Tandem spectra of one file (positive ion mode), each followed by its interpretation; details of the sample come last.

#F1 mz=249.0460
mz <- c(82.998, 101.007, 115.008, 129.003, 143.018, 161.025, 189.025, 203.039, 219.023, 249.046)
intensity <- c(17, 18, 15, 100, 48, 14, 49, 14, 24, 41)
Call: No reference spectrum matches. No formula scored well. Losses from the precursor: CH2O2 to 203.039, C2H4O2 to 189.025. Elutes at 73 s.

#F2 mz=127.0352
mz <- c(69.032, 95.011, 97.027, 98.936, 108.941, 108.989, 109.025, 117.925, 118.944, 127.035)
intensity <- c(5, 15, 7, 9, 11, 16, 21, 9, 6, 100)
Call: Reads as magnesium adduct ion (MgC3H7N2O2+). This scan alone may not settle the call. Elutes at 106 s.

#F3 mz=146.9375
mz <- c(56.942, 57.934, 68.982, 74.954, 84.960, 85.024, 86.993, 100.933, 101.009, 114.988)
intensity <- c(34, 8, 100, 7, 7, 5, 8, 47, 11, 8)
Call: Likely inorganic or metal-containing ion. Elutes at 62 s.

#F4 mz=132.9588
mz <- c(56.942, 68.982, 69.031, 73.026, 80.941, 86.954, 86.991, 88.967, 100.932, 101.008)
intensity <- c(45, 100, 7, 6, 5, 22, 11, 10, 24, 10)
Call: Likely inorganic or metal-containing ion. Elutes at 97 s.

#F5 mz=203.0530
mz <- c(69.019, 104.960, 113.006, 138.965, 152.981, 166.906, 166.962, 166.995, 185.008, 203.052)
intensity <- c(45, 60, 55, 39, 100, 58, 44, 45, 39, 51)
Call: Likely inorganic or metal-containing ion. This scan alone may not settle the call. Elutes at 100 s.

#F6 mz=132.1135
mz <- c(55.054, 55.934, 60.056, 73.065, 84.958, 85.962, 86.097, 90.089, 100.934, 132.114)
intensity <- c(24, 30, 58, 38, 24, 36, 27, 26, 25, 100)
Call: Likely formula C5H13N3O ([M+H]+, ion C5H14N3O+). Some main peaks are unassigned, so the spectrum may be mixed. Elutes at 107 s.

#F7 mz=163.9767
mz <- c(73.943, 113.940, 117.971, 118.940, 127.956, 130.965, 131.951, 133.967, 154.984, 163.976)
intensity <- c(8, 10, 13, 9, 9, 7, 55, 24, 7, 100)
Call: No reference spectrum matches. No formula scored well. Losses from the precursor: CH2O to 133.967, CH4O to 131.951, 2 H2O to 127.956, CH2O2 to 117.971. Elutes at 104 s.

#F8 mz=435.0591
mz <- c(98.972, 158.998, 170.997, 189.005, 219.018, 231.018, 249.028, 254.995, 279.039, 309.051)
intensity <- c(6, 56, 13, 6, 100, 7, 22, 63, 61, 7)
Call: Likely metal adduct ion. Elutes at 74 s.

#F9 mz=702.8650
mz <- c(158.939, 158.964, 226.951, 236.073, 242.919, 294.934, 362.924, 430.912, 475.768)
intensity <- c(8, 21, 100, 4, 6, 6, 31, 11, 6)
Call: Reads as salt cluster ion (C7H14O21P2Na9+). Elutes at 69 s.

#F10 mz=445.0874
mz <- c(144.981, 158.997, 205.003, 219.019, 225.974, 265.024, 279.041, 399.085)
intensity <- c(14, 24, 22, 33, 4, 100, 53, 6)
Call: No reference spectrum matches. No formula scored well. Losses from the precursor: C6H12O6 to 265.024. Elutes at 72 s.

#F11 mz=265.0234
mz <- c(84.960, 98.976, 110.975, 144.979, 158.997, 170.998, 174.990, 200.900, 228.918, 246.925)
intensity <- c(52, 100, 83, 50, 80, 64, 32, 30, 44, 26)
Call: Reads as calcium adduct ion (CaC7H13O8+). This scan alone may not settle the call. Elutes at 103 s.

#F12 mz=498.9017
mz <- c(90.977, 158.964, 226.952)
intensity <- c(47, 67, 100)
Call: Reads as salt cluster ion (C7H3O10F6Na6+). Elutes at 67 s.

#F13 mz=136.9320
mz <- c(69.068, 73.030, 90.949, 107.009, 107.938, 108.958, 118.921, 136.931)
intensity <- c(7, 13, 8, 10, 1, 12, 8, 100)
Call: Likely inorganic or metal-containing ion. This scan alone may not settle the call. Elutes at 83 s.

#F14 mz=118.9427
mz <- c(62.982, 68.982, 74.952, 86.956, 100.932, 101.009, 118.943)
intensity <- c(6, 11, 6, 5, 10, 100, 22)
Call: Likely inorganic or metal-containing ion. Elutes at 52 s.

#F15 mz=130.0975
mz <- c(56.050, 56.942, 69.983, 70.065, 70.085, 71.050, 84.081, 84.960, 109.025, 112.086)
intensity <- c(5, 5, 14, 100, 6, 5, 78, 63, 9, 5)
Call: Best ion formula, uncertain: C5H12N3O+. This spectrum alone may not be enough to confirm it. Elutes at 104 s.

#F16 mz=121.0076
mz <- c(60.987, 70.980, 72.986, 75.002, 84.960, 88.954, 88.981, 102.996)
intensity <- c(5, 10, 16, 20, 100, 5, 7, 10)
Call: Likely inorganic or metal-containing ion. Elutes at 91 s.

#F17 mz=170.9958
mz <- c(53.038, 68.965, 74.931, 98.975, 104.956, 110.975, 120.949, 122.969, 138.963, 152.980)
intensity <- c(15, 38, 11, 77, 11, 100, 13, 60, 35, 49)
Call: Likely inorganic or metal-containing ion. Elutes at 89 s.

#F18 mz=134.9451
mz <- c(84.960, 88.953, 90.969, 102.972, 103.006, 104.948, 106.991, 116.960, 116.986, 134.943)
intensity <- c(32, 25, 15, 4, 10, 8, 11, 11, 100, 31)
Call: Likely inorganic or metal-containing ion. Elutes at 61 s.

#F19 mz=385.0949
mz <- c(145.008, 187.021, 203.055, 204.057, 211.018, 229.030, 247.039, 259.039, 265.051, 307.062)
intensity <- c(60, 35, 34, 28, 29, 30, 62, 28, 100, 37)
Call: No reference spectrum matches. Ranked ion formulas (unconfirmed): C18H17ClF3N2O2+, score 0.51. If right, neutral C18H16ClF3N2O2, [M+H]+. Under C18H17ClF3N2O2+: fragments: 307.062 C15H13ClFN2O2+, 259.039 C15H6F3O+, 247.039 C14H6F3O+, 204.057 C12H11ClN+. Elutes at 73 s.

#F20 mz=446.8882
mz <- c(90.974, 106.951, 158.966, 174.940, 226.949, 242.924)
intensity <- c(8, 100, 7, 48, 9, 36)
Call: Likely inorganic or metal-containing ion. Elutes at 67 s.

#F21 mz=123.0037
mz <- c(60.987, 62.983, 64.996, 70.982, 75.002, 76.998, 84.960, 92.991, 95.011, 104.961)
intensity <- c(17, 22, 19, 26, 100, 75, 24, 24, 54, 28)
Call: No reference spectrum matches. No formula scored well. Losses from the precursor: CH2O2 to 76.998, C2H4O2 to 62.983. Elutes at 106 s.

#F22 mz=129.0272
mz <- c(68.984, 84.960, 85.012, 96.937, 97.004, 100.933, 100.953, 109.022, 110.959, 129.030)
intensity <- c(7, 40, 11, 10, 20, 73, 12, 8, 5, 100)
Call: Likely inorganic or metal-containing ion. Elutes at 55 s.

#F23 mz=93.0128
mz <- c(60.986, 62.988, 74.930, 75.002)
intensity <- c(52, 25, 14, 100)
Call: Likely formula CH4N2OS ([M+H]+, ion CH5N2OS+). Elutes at 96 s.
Structure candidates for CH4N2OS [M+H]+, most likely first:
  hydroxythiourea, NC(=S)NO: 0.06
  diazenyl-methyl-oxidosulfanium, C[S+]([O-])N=N: 0.06
  hydroxy (1E)-N-aminomethanimidothioate, NN=CSO: 0.04
  hydroxy carbamimidothioate, N=C(N)SO: 0.03
  methoxysulfanyldiazene, COSN=N: 0.03
  none of these: 0.78

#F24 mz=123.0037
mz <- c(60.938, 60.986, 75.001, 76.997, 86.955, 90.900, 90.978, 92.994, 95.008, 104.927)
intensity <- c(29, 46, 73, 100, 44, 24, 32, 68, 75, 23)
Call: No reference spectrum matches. No formula scored well. Losses from the precursor: CO to 95.008, CH2O to 92.994, CH2O2 to 76.997, CH4S to 75.001. Elutes at 63 s.

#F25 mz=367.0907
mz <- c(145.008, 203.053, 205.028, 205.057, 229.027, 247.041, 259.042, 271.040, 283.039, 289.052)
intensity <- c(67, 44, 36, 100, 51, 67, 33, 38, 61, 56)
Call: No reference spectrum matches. Ranked ion formulas (unconfirmed): C17H14F3N2O4+, score 0.08. Elutes at 85 s.

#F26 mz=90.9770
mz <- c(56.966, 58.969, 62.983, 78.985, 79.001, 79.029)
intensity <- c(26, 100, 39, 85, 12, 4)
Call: Likely inorganic or metal-containing ion. Elutes at 65 s.

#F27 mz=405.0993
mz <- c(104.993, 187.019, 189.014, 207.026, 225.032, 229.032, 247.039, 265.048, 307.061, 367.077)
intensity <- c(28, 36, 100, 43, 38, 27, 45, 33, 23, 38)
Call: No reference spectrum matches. No formula scored well. Losses from the precursor: C6H12O6 to 225.032. Elutes at 73 s.

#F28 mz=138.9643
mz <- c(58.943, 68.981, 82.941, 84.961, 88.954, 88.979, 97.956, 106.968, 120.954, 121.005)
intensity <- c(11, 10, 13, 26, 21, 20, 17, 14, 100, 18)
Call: Likely inorganic or metal-containing ion. Elutes at 53 s.

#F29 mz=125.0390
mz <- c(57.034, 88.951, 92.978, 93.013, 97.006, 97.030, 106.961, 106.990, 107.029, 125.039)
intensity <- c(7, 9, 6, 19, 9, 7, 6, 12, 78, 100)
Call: Reads as aluminium adduct ion (AlC2H10O4+). Elutes at 97 s.

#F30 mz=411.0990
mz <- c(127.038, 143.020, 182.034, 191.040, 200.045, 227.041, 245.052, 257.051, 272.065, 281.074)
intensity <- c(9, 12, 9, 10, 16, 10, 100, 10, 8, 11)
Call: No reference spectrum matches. Ranked ion formulas (unconfirmed): C16H19N4O7S+, score 0.23. Elutes at 88 s.

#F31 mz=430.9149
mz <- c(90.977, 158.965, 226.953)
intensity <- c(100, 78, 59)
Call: Likely inorganic or metal-containing ion. Elutes at 66 s.

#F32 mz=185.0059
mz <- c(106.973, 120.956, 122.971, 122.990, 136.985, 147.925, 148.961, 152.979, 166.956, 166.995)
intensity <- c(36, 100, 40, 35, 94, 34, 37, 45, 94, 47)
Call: Likely inorganic or metal-containing ion. Elutes at 103 s.

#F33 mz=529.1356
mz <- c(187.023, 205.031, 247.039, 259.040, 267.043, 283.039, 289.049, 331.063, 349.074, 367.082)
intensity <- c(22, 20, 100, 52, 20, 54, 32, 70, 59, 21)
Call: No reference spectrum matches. Ranked ion formulas (unconfirmed): C24H26NaO12+, score 0.10. Losses from the precursor: C6H10O5 to 367.082, C6H12O6 to 349.074, C12H20O10 to 205.031. Elutes at 89 s.

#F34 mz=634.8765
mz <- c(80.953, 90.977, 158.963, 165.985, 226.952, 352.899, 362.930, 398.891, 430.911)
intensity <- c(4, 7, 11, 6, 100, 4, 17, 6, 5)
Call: Likely inorganic or metal-containing ion. Elutes at 69 s.

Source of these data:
Instrument: 6545 Q-TOF LC/MS
Run details: run type: blank
Study: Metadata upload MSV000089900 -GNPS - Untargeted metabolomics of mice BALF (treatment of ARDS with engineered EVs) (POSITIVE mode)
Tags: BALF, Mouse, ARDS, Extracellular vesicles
